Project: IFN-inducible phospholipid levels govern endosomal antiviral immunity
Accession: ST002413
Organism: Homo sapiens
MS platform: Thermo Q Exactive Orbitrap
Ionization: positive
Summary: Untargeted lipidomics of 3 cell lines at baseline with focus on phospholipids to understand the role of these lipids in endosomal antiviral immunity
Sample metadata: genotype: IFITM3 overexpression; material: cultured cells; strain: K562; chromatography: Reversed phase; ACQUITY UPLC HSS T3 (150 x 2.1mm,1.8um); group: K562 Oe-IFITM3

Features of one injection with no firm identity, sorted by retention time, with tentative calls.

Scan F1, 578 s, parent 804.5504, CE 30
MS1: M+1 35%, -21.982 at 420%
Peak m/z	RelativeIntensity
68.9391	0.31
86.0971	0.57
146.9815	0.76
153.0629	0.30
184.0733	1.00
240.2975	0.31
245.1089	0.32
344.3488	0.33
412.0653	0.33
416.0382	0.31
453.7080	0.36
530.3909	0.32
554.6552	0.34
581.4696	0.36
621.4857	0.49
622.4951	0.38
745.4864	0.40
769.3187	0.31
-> Best ion formula, uncertain: C44H80NNaO8P+.
Peaks: 622.4951 = C35H70NNaO4P+; 530.3909 = C33H55O3P+•; 146.9815 = C2H5NaO4P+; 86.0971 = C5H12N+

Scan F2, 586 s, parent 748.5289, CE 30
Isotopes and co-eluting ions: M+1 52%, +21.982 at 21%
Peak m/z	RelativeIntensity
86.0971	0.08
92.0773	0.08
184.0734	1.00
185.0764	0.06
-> Best ion formula, uncertain: C43H75NO7P+. Class: Glycerophospholipids.
Peaks: 184.0734 = C5H15NO4P+; 86.0971 = C5H12N+

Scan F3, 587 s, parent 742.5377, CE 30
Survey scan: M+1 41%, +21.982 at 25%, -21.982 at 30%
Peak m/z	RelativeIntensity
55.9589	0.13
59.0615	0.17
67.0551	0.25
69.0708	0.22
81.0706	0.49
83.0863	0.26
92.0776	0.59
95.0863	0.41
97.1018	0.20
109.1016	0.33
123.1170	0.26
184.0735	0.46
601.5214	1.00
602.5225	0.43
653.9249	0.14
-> Best ion formula, uncertain: C41H77NO8P+.
Peaks: 601.5214 = C39H69O4+; 184.0735 = C5H15NO4P+; 123.1170 = C9H15+; 109.1016 = C8H13+; 97.1018 = C7H13+; 95.0863 = C7H11+; 83.0863 = C6H11+; 81.0706 = C6H9+; 69.0708 = C5H9+; 67.0551 = C5H7+

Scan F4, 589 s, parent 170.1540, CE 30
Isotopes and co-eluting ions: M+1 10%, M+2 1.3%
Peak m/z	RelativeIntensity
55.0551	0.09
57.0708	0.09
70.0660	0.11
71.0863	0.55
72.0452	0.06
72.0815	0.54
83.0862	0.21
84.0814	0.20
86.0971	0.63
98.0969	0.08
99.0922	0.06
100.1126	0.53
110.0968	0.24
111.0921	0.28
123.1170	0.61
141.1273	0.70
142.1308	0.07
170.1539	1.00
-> Ion C10H20NO+, likely [M+H]+ of C10H19NO; structure open.
Peaks: 170.1539 = C10H20NO+ precursor; 141.1273 = C9H17O+ (loss of CH3N); 123.1170 = C9H15+ (loss of CH5NO); 110.0968 = C7H12N+ (loss of C3H8O); 100.1126 = C6H14N+ (loss of C4H6O); 98.0969 = C6H12N+ (loss of C4H8O); 86.0971 = C5H12N+ (loss of C5H8O); 84.0814 = C5H10N+ (loss of C5H10O); 83.0862 = C6H11+ (loss of C4H9NO); 72.0815 = C4H10N+ (loss of C6H10O); 72.0452 = C3H6NO+ (loss of C7H14); 71.0863 = C5H11+ (loss of C5H9NO); 70.0660 = C4H8N+; 57.0708 = C4H9+; 55.0551 = C4H7+

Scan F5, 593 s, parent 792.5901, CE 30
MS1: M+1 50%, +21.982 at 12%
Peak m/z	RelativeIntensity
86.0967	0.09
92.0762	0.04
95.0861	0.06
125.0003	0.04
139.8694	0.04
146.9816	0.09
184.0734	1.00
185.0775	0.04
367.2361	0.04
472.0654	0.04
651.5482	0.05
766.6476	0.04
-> Ion C46H83NO7P+, likely [M+H]+ of C46H82NO7P; structure open. Class: Glycerophospholipids.
Peaks: 651.5482 = C40H76O4P+; 184.0734 = C5H15NO4P+; 95.0861 = C7H11+; 86.0967 = C5H12N+

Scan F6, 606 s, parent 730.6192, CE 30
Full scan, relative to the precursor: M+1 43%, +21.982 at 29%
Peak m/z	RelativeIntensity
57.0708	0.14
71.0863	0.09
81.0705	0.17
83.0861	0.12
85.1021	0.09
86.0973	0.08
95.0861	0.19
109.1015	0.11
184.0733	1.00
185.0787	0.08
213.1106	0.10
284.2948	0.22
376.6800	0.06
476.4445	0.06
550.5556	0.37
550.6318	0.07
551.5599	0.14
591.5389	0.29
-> Fragments with one fitting formula: 109.1015 C8H13+, 95.0861 C7H11+, 83.0861 C6H11+, 81.0705 C6H9+, 71.0863 C5H11+. No formula scored well. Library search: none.

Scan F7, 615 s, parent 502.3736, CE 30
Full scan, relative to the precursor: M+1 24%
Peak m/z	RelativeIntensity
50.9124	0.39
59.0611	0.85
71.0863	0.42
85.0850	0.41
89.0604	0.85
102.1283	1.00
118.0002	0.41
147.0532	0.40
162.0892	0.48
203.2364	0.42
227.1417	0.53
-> Best ion formula, uncertain: C27H52NO7+. A better scan would help confirm this.
Peaks: 71.0863 = C5H11+

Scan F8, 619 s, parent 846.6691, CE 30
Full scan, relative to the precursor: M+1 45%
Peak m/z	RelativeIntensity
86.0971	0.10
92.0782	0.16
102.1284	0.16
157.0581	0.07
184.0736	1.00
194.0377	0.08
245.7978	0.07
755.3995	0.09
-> Fragments with one fitting formula: 102.1284 C6H16N+, 86.0971 C5H12N+. No formula scored well. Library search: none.

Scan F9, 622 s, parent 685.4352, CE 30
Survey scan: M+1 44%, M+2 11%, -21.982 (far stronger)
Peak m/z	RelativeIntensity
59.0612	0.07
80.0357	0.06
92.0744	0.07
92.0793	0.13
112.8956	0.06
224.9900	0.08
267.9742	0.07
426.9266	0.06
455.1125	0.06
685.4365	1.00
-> Composition C42H63NaO4P+; not identified further. This ion alone may not settle the call.

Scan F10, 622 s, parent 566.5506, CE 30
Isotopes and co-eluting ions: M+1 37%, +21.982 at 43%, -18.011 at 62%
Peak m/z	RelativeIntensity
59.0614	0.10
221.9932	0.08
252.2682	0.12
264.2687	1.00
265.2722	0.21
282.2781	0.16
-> Tentatively the lipid Cer 36:1;O2 (C36H71NO3, [M+H]+).
Peaks: 264.2687 = C18H34N+

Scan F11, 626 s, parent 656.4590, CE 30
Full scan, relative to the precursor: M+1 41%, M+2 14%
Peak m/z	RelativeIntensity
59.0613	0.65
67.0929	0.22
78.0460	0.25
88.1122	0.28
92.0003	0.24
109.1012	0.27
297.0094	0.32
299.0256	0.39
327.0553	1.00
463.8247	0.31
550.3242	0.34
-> Fragments with one fitting formula: 109.1012 C8H13+, 88.1122 C5H14N+. No formula scored well. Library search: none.

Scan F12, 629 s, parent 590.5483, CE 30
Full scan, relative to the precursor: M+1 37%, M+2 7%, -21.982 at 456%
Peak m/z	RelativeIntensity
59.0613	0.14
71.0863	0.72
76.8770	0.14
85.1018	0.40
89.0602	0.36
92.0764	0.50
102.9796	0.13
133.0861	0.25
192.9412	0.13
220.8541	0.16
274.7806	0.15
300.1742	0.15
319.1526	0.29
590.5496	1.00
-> Composition C36H73NNaO3+; not identified further. This ion alone may not settle the call.

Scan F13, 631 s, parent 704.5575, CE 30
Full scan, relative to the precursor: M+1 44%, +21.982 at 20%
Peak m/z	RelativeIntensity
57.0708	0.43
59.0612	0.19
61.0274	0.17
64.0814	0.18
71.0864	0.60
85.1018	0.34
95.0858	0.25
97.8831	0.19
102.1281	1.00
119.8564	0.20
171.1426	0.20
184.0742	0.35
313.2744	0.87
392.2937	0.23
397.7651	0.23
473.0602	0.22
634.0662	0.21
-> Ion C39H79NO7P+, likely [M+H]+ of C39H78NO7P; structure open.
Peaks: 392.2937 = C20H43NO4P+; 313.2744 = C19H37O3+; 184.0742 = C5H15NO4P+; 102.1281 = C6H16N+; 95.0858 = C7H11+; 85.1018 = C6H13+; 71.0864 = C5H11+; 57.0708 = C4H9+

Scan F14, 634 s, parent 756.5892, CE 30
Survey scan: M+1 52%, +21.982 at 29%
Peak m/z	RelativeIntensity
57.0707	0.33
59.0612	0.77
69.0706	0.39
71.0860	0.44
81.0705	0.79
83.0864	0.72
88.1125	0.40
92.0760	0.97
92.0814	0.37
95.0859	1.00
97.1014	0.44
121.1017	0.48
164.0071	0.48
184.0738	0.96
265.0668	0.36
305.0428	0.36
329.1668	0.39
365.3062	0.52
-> Best ion formula, uncertain: C43H83NO7P+. Class: Glycerophospholipids.
Peaks: 365.3062 = C23H41O3+; 184.0738 = C5H15NO4P+; 121.1017 = C9H13+; 97.1014 = C7H13+; 95.0859 = C7H11+; 88.1125 = C5H14N+; 83.0864 = C6H11+; 81.0705 = C6H9+; 71.0860 = C5H11+; 69.0706 = C5H9+; 57.0707 = C4H9+

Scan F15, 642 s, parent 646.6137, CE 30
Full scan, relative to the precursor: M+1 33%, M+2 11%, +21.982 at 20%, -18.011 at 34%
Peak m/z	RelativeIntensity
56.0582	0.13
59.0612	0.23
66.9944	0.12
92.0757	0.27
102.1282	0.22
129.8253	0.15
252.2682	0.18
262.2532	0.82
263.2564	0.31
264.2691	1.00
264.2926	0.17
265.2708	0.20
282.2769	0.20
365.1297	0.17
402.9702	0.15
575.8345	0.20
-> Lipid Cer 42:3;O2 (C42H79NO3, [M+H]+); chains and positions are not fixed.

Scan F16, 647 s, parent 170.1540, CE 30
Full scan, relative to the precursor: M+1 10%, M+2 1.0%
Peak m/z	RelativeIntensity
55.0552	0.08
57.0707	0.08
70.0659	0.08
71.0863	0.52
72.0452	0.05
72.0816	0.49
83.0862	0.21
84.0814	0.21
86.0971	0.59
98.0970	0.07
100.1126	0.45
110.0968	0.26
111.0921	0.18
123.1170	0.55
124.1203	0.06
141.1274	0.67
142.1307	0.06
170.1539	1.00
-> Ion C10H20NO+, likely [M+H]+ of C10H19NO; structure open.
Peaks: 170.1539 = C10H20NO+ precursor; 141.1274 = C9H17O+ (loss of CH3N); 123.1170 = C9H15+ (loss of CH5NO); 110.0968 = C7H12N+ (loss of C3H8O); 100.1126 = C6H14N+ (loss of C4H6O); 98.0970 = C6H12N+ (loss of C4H8O); 86.0971 = C5H12N+ (loss of C5H8O); 84.0814 = C5H10N+ (loss of C5H10O); 83.0862 = C6H11+ (loss of C4H9NO); 72.0816 = C4H10N+ (loss of C6H10O); 72.0452 = C3H6NO+ (loss of C7H14); 71.0863 = C5H11+ (loss of C5H9NO); 70.0659 = C4H8N+; 57.0707 = C4H9+; 55.0552 = C4H7+

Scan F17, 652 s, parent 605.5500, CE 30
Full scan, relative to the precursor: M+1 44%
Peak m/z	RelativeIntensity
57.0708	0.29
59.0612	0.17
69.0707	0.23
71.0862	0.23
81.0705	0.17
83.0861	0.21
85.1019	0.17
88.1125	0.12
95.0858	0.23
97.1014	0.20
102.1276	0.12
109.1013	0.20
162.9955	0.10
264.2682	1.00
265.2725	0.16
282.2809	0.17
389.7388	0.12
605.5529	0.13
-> Best ion formula, uncertain: C39H73O4+.
Peaks: 605.5529 = C39H73O4+ precursor; 109.1013 = C8H13+; 97.1014 = C7H13+; 95.0858 = C7H11+; 85.1019 = C6H13+; 83.0861 = C6H11+; 81.0705 = C6H9+; 71.0862 = C5H11+; 69.0707 = C5H9+; 57.0708 = C4H9+

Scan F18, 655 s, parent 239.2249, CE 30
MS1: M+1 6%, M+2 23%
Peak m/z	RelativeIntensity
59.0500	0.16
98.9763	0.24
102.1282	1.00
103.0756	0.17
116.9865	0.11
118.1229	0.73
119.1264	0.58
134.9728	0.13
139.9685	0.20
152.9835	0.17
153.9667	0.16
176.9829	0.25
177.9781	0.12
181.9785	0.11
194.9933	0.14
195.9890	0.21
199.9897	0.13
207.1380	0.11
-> Fragments with one fitting formula: 102.1282 C6H16N+. No formula scored well. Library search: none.

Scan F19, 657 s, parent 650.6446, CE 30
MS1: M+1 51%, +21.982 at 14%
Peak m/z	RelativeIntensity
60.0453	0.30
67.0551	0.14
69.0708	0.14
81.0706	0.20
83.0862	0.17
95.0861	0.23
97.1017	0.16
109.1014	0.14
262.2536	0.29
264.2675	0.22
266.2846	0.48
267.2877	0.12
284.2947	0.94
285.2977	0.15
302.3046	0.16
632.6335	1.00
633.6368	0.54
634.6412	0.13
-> Composition C42H84NO3+; not identified further.

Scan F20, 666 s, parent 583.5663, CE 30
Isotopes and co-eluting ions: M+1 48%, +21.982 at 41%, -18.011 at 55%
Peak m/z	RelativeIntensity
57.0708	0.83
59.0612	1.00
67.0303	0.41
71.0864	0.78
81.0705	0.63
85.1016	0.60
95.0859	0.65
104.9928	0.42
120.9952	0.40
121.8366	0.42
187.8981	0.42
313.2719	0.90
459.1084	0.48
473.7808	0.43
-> Best ion formula, uncertain: C37H75O4+.

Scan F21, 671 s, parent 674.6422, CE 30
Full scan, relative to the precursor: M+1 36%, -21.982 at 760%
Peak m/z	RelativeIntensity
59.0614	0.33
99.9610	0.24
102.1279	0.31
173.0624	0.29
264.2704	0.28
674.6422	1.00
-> Composition C42H85NNaO3+; not identified further. This ion alone may not settle the call.

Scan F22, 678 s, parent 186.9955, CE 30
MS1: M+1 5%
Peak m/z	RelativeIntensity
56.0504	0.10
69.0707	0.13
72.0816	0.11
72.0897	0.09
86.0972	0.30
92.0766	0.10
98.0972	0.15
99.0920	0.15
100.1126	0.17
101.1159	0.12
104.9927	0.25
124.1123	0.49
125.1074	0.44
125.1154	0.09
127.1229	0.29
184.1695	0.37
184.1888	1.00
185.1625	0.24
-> No formula scored well. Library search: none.

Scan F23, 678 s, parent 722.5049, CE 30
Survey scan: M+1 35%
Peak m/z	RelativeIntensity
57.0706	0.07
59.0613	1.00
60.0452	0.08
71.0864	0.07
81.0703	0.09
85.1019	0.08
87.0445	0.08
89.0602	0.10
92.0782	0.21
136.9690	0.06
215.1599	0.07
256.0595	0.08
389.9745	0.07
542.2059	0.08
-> Fragments with one fitting formula: 89.0602 C4H9O2+, 87.0445 C4H7O2+, 85.1019 C6H13+, 81.0703 C6H9+, 57.0706 C4H9+. No formula scored well. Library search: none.

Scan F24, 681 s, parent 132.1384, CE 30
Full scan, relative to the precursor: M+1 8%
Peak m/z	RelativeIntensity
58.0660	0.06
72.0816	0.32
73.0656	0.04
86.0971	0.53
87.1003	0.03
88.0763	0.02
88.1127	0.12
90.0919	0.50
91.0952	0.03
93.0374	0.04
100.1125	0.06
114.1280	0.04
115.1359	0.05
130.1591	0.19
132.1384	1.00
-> Ion C7H18NO+, likely [M+H]+ of C7H17NO; structure open. Class: Organonitrogen compounds.
Ranked candidates for C7H17NO [M+H]+: 0.13 N-methyl-N-propylpropan-1-amine oxide, CCC[N+](C)([O-])CCC (in silico); 0.87 none of these
Peaks: 132.1384 = C7H18NO+ precursor; 114.1280 = C7H16N+ (loss of H2O); 100.1125 = C6H14N+ (loss of CH4O); 90.0919 = C4H12NO+ (loss of C3H6); 88.1127 = C5H14N+ (loss of C2H4O); 86.0971 = C5H12N+ (loss of C2H6O); 73.0656 = C4H9O+ (loss of C3H9N); 72.0816 = C4H10N+ (loss of C3H8O); 58.0660 = C3H8N+ (loss of C4H10O)

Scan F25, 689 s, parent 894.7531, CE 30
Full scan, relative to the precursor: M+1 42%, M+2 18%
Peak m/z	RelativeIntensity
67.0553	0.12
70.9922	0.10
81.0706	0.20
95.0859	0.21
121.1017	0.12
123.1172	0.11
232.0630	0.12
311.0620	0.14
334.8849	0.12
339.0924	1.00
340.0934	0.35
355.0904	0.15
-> Best ion formula, uncertain: C57H100NO6+. Much of the strong signal is not assigned to this ion.
